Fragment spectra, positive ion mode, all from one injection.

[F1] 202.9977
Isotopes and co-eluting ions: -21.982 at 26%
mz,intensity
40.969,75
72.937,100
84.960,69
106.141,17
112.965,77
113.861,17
Reads as inorganic or metal-containing ion. Estimated probability 0.65. RT 27.3 min. CE 20.

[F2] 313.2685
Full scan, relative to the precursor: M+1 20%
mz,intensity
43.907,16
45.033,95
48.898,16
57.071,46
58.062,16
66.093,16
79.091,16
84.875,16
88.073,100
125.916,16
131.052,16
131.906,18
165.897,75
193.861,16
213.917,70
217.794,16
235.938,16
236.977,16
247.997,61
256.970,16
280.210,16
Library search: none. No confident formula. By mass alone: 57.071 C4H9+, 45.033 C2H5O+. RT 27.2 min. CE 20.

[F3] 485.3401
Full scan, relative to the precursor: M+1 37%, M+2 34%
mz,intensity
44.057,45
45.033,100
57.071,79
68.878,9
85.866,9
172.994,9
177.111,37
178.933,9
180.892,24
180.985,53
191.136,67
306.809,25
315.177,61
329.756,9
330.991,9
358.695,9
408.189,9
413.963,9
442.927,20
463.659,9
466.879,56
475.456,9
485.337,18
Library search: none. No confident formula. By mass alone: 57.071 C4H9+, 45.033 C2H5O+. RT 27.3 min. CE 20.

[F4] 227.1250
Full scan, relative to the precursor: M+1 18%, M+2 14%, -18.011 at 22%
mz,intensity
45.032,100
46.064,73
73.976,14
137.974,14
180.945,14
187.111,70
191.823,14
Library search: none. Ranked ion formulas (unconfirmed): C13H15N4+ (score 0.18, explains 65%). By mass alone: 46.064 C2H8N+, 45.032 C2H5O+. RT 27.3 min. CE 20.

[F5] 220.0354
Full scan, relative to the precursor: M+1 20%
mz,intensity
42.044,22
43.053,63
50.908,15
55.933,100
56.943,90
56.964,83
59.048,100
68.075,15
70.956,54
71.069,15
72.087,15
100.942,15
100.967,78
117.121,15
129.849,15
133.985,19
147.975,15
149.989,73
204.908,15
Reads as inorganic or metal-containing ion. A better scan would help confirm this. Estimated probability 0.78. RT 27.3 min. CE 20.

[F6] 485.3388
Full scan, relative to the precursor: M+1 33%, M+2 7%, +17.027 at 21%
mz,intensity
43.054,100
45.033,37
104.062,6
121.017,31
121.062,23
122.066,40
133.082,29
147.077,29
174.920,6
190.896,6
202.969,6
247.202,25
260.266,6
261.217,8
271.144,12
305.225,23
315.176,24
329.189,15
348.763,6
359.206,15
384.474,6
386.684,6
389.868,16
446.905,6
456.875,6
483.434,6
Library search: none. No confident formula. By mass alone: 45.033 C2H5O+, 43.054 C3H7+. RT 27.2 min. CE 20.

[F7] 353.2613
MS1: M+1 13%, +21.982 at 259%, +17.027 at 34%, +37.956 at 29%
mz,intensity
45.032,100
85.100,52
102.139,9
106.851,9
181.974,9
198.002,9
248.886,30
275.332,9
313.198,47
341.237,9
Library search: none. No confident formula. By mass alone: 85.100 C6H13+, 45.032 C2H5O+. RT 27.3 min. CE 20.

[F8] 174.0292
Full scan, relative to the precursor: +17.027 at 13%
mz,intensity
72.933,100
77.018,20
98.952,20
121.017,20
Reads as inorganic or metal-containing ion. Estimated probability 0.65. RT 27.2 min. CE 20.

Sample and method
Organism: Homo sapiens
Mass spectrometer: Bruker TIMS tof MS
Material: urine
Extract: untreated raw urine
Sample metadata: factor: Metabolite peak Area; sample source: Urine; chromatography: Reversed phase; Bruker Intensity Solo 1.8 C18-2 (2.1 × 100 mm 1.8 μm 90 Å)
Project: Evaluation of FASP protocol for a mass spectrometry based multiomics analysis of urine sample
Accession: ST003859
